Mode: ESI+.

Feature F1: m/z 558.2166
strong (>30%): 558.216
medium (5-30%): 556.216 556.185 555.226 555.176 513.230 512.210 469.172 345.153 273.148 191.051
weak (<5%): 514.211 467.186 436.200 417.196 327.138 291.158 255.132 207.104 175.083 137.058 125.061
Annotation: Losses from the precursor: CH2O2 to 512.210, C2H8NO4P to 417.196. Low-mass fragments fit 125.061 C7H9O2+. Eluted at 3.5 min.

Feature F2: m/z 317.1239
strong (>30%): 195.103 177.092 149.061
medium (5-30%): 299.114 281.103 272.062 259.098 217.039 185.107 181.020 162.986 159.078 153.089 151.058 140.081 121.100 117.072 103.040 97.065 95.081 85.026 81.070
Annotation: Ion formula probably C14H21O8+. A better scan would help confirm this. Some main peaks are unassigned, so the spectrum may be mixed. Eluted at 2.3 min.

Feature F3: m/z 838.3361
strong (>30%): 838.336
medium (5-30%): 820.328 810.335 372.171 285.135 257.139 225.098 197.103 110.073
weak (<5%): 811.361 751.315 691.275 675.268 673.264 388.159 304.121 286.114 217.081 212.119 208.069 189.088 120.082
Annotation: Losses from the precursor: H2O to 820.328, CO to 810.335. Eluted at 2.3 min.

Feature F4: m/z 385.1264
strong (>30%): 137.059 [C8H9O2+]
medium (5-30%): 385.128 [precursor] 367.119 [C21H19O6+] 318.823 306.132 296.918 281.109 229.052 225.078 215.042 213.098 209.158 207.065 [C11H11O4+] 191.069 [C11H11O3+] 187.076 [C12H11O2+] 179.071 [C10H11O3+] 177.054 [C10H9O3+] 138.062 131.047 121.100 [C9H13+] 117.035 [C8H5O+] 110.066
Annotation: Ion formula probably C21H21O7+. Confidence 0.58. Eluted at 3.2 min.

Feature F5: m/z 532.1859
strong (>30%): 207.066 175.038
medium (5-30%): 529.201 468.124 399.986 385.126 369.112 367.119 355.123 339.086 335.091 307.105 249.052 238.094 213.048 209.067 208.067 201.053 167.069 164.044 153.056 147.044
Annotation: Unknown. Eluted at 3.3 min.

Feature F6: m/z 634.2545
strong (>30%): 162.056 [C9H8NO2+]
medium (5-30%): 337.055 [C15H13O9+] 331.099 326.143 [C12H24NO9+] 324.109 [C15H18NO7+] 317.158 [C15H25O7+] 291.111 249.060 [C9H13O8+] 235.012 177.057 163.071 161.118 [C8H17O3+] 105.019 [C3H5O4+]
weak (<5%): 568.192 414.712 403.699 339.070 [C15H15O9+] 323.110 [C16H19O7+] 315.058 231.045 163.057 145.043
Annotation: Likely formula C12H20O9 ([2M+NH4]+, ion C24H44NO18+). Another ion of the same compound would help confirm this. Confidence 0.81. Eluted at 1.6 min.

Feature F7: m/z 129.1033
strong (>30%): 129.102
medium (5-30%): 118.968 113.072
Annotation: Ion formula probably C6H13N2O+. A better scan would help confirm this. Eluted at 14.2 min.

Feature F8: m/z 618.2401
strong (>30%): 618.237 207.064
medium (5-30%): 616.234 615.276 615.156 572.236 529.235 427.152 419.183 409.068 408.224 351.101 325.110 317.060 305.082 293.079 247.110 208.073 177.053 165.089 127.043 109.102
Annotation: Losses from the precursor: CH2O2 to 572.236. Low-mass fragments fit 109.102 C8H13+. Eluted at 3.2 min.

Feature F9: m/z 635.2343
strong (>30%): 207.065 [C11H11O4+]
medium (5-30%): 633.258 542.292 517.170 [C26H29O11+] 487.158 [C25H27O10+] 469.142 369.119 [C17H21O9+] 356.132 351.106 [C17H19O8+] 343.231 332.078 325.103 311.152 291.112 221.097 [C16H13O+] 208.070 206.074 201.053 [C12H9O3+] 177.055 [C10H9O3+] 175.041 149.137 147.044 [C9H7O2+]
Annotation: Ion formula probably C31H39O14+. Confidence 0.58. Eluted at 3.6 min.

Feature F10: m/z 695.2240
strong (>30%): 389.124 [C20H21O8+]
medium (5-30%): 695.221 [precursor] 534.167 390.127 367.120 365.102 [C21H17O6+] 357.092 356.089 331.087 [C10H19O12+] 271.039 207.068 201.057 167.071 [C9H11O3+]
weak (<5%): 391.095 374.099 355.113 [C27H15O+] 355.046 328.097 325.098 313.075 [C10H17O11+] 270.091 137.060 [C8H9O2+]
Annotation: Ion formula probably C32H39O17+. A better scan would help confirm this. Confidence 0.69. Eluted at 3.8 min.

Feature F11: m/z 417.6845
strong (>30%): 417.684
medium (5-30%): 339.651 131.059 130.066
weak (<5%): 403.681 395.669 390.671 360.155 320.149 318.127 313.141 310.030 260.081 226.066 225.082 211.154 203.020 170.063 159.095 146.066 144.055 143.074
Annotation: Losses from the precursor: HCN to 390.671. Low-mass fragments fit 130.066 C9H8N+. Often a marker: 130.066 (indole methylene); isomers are possible. Eluted at 4.7 min.

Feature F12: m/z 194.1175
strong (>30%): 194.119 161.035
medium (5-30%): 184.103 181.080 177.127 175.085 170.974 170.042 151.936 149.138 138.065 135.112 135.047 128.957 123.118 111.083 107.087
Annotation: Ion formula probably C11H16NO2+. This spectrum alone may not be enough to confirm it. Eluted at 4.2 min.

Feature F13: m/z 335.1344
strong (>30%): 195.102 [C11H15O3+] 189.037 177.092 [C11H13O2+] 153.091 [C9H13O2+]
medium (5-30%): 300.121 299.107 265.053 [C9H13O9+] 192.038 178.095 150.065 149.097 [C10H13O+] 149.059 [C9H9O2+] 147.086 137.098 133.051 [C5H9O4+] 129.019 [C5H5O4+] 123.078 111.081 [C7H11O+] 109.069 105.018 [C3H5O4+] 103.039 [C4H7O3+] 85.029 [C4H5O2+]
Annotation: Ion formula probably C14H23O9+. Another ion of the same compound would help confirm this. Confidence 0.89. Eluted at 2.3 min.

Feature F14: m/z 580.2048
strong (>30%): 271.060 [C15H11O5+]
medium (5-30%): 434.118 433.115 272.065 207.065 [C11H11O4+] 177.055 [C10H9O3+]
weak (<5%): 273.060 209.082 175.041
Annotation: Ion formula probably C27H34NO13+. Confidence 0.58. Eluted at 2.8 min.

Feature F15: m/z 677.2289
strong (>30%): 675.152 207.067 [C11H11O4+]
medium (5-30%): 675.221 369.116 [C17H21O9+] 351.109 [C17H19O8+] 329.084 [C14H17O9+] 208.065 175.037
weak (<5%): 675.092 617.181 557.233 370.122 325.103 292.070 249.082 205.049 177.052 176.041 175.807 137.059 127.038 119.050 [C8H7O+]
Annotation: Ion formula probably C29H41O18+. Confidence 0.84. Eluted at 3.1 min.

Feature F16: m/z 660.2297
strong (>30%): 660.228 [precursor] 292.118 [C15H18NO5+] 207.066 [C11H11O4+] 177.056 [C10H9O3+]
medium (5-30%): 658.244 657.247 583.668 370.121 369.116 [C17H21O9+] 339.122 [C20H19O5+] 337.105 [C20H17O5+] 293.123 208.069 185.125 178.058 175.040 [C10H7O3+] 157.039 149.060 [C9H9O2+] 147.044 [C9H7O2+] 146.036 145.027 [C9H5O2+] 119.048 [C8H7O+]
Annotation: Likely formula C32H37NO14 ([M+H]+, ion C32H38NO14+). Confidence 0.73. Eluted at 3.4 min.

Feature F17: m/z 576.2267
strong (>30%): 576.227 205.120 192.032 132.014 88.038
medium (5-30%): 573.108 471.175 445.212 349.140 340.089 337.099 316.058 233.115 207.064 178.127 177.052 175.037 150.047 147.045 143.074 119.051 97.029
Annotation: Low-mass fragments fit 97.029 C5H5O2+, 88.038 C3H6NO2+. Eluted at 3.3 min.

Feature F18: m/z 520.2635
strong (>30%): 335.258 [C21H35O3+]
medium (5-30%): 477.134 462.138 435.158 384.946 336.265 [C17H39NO3P+] 335.168 310.970 286.895 274.941 272.111 [C12H18NO6+] 229.961 220.099 183.025 174.079 164.154 140.018 [C2H6NO6+] 125.058 [C7H9O2+] 109.098 95.011 93.070 [C7H9+] 88.040 [C3H6NO2+]
Annotation: A weak lead: LPS 18:3, C24H42NO9P, [M+H]+. A better scan would help confirm this. Confidence 0.67. Eluted at 6.2 min.

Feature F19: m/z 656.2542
strong (>30%): 347.077 [C17H15O8+] 219.103 [C13H15O3+]
medium (5-30%): 617.227 355.117 [C20H19O6+] 348.078 337.106 [C20H17O5+] 237.114 220.106 189.095 174.069 109.029 [C6H5O2+] 85.028 [C4H5O2+]
weak (<5%): 654.270 391.176 332.051 207.099 201.093 201.060 191.109 175.077 171.081 127.038 [C6H7O3+]
Annotation: Ion formula probably C30H42NO15+. Confidence 0.84. Eluted at 3.0 min.

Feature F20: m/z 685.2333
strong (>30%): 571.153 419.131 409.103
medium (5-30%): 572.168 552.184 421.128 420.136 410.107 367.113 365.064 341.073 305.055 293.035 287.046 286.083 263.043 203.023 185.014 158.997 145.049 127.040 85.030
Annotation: Low-mass fragments fit 85.030 C4H5O2+. Tentative formulas, best first: C23H45N2O19S+ (score 0.11, explains 100%). Eluted at 0.6 min.

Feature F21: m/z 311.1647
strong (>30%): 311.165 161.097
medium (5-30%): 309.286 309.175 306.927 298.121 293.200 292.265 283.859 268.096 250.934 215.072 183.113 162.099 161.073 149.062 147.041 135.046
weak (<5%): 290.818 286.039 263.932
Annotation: Tentatively Avobenzone, COc1ccc(C(=O)CC(=O)c2ccc(C(C)(C)C)cc2)cc1 (C20H22O3, [M+H]+). Eluted at 9.3 min.

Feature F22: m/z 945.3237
strong (>30%): 369.121 [C17H21O9+] 207.066 [C11H11O4+]
medium (5-30%): 351.107 [C17H19O8+] 208.074 177.051 175.038 [C10H7O3+]
weak (<5%): 693.244 639.167 583.163 573.163 473.157 429.117 [C22H21O9+] 411.112 383.117 [C14H23O12+] 373.133 370.114 271.052 261.098 231.071 207.023 201.060 147.043
Annotation: Likely formula C42H56O24 ([M+H]+, ion C42H57O24+). Confidence 0.86. Eluted at 2.9 min.

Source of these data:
Organism: Citrus sinensis
Acquired on: maXis 4G
Preparation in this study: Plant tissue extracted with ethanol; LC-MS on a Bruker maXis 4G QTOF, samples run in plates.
Strain: Hamlin
Genotype: rootstock: Swingle
Health: Sick
Material: Budwood
Hlb disease rating: 3.5
Study: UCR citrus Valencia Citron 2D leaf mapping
